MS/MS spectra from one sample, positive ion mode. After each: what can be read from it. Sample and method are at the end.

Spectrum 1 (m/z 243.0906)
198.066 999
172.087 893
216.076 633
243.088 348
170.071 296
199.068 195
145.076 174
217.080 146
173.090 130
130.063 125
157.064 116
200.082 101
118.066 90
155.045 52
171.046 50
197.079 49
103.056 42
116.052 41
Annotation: [M+H]+ of C12H10N4O2, probably lumichrome, Cc1cc2nc3[nH]c(=O)[nH]c(=O)c3nc2cc1C. Likely class: Pteridines and derivatives. tR 2.4 min.
Peaks: 145.076 C9H9N2+; 170.071 C10H8N3+; 172.087 C10H10N3+; 198.066 C11H8N3O+; 200.082 C11H10N3O+; 216.076 C11H10N3O2+; 243.088 C12H11N4O2+ (precursor)
Candidates for C12H10N4O2 [M+H]+, with the chance of each: 71% lumichrome, Cc1cc2nc3[nH]c(=O)[nH]c(=O)c3nc2cc1C; 29% none of these

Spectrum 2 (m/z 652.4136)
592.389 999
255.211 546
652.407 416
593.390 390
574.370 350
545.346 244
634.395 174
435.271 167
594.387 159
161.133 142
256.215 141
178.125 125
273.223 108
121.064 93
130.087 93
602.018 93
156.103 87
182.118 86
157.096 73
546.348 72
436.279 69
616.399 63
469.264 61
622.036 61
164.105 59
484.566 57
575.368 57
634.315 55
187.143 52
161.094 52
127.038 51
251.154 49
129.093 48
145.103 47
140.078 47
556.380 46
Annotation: C35H58NO10+; most likely C35H57NO10 as [M+H]+. No structure assigned. tR 2.6 min.
Peaks: 121.064 C8H9O+; 127.038 C6H7O3+; 130.087 C6H12NO2+; 161.133 C12H17+; 255.211 C19H27+; 545.346 C32H49O7+; 634.395 C35H56NO9+; 652.407 C35H58NO10+ (precursor)
Candidates for C35H57NO10 [M+H]+, with the chance of each: 21% CC(=O)OC1CC(CO)CNC12OC1CC3C4CCC5CC(OC6OC(CO)C(O)C(O)C6O)CCC5(C)C4CCC3(C)C1C2C (in silico); 79% none of these

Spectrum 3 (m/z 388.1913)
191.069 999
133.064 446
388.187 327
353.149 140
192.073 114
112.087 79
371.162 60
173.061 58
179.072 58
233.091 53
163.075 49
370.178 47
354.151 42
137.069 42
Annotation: C20H26N3O5+; most likely C20H25N3O5 as [M+H]+. No structure assigned. tR 2.3 min.
Peaks: 112.087 C5H10N3+; 133.064 C9H9O+; 163.075 C10H11O2+; 191.069 C11H11O3+; 233.091 C12H13N2O3+; 353.149 C20H21N2O4+; 388.187 C20H26N3O5+ (precursor)

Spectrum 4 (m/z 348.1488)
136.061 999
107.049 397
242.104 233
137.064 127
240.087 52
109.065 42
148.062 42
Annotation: C19H18N5O2+; most likely C19H17N5O2 as [M+H]+. No structure assigned. tR 2.6 min.
Peaks: 107.049 C7H7O+; 109.065 C7H9O+; 136.061 C5H6N5+; 148.062 C6H6N5+; 240.087 C12H10N5O+; 242.104 C12H12N5O+

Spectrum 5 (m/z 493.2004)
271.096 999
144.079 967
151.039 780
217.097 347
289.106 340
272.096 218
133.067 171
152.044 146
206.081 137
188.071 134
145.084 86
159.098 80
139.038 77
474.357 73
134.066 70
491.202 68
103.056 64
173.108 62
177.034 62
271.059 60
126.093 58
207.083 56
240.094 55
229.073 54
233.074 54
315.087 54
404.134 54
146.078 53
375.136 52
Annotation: Ion formula probably C27H29N2O7+. tR 2.8 min.
Peaks: 139.038 C7H7O3+; 151.039 C8H7O3+; 188.071 C11H10NO2+; 206.081 C11H12NO3+; 217.097 C12H13N2O2+; 271.059 C15H11O5+; 271.096 C16H15O4+; 289.106 C16H17O5+

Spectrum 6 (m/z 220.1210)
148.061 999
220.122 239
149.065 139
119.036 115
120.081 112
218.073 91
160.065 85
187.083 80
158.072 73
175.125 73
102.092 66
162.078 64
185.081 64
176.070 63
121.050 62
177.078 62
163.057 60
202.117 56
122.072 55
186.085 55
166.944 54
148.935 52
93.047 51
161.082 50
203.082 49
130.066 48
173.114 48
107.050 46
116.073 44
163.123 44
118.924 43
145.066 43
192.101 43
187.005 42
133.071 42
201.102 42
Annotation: Ion formula probably C10H14N5O+. tR 0.7 min.
Peaks: 119.036 C7H5NO+•; 120.081 C8H10N+; 121.050 C5H5N4+; 122.072 C6H8N3+; 148.061 C6H6N5+; 161.082 C8H9N4+; 185.081 C10H9N4+
Candidates for C10H13N5O [M+H]+, with the chance of each: 38% Zeatin, CC(=CCNc1nc[nH]c2ncnc1-2)CO; 62% none of these

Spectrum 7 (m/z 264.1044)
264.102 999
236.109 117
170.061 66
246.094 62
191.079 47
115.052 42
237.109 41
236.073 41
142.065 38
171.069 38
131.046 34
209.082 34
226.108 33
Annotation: Composition C17H14NO2+; not identified further. A better scan would help confirm this. tR 2.0 min.

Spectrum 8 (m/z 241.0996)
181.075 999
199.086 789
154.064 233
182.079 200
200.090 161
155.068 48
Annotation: Formula candidates: C14H13N2O2+ (48% of fragment height). Neutral losses: C2H2O to 199.086, C2H4O2 to 181.075. tR 2.5 min.

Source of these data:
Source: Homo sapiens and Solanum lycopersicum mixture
MS platform: maXis
Material: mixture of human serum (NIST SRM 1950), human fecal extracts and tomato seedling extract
Extract: 70/30 methanol/water, SPE Oasis HLB
Serum percent: 0
Study: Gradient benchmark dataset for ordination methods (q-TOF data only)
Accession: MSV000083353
